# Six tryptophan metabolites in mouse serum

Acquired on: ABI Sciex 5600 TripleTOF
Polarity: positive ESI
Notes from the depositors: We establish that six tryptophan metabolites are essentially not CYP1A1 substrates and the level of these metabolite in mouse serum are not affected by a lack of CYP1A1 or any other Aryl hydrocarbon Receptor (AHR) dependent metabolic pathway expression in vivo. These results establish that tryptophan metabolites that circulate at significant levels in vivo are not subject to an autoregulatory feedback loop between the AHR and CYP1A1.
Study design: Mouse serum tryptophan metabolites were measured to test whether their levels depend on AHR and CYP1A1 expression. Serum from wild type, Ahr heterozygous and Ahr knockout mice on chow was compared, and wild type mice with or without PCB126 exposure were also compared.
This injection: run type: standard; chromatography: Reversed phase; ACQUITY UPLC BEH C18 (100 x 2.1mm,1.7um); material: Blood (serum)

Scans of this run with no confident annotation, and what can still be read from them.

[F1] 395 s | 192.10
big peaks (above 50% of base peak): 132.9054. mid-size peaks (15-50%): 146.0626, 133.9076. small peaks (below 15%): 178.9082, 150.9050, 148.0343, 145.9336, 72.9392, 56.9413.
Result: Reads as inorganic or metal-containing ion. Confidence 0.80.

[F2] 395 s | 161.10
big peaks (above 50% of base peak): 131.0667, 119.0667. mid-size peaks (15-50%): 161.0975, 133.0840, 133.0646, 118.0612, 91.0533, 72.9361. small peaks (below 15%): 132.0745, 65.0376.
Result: Reads as inorganic or metal-containing ion. A better scan would help confirm this. Confidence 0.78.

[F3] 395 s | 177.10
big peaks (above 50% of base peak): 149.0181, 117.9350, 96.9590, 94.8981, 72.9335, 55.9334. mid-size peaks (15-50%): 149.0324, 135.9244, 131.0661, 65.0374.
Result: Reads as inorganic or metal-containing ion. A better scan would help confirm this. Confidence 0.78.
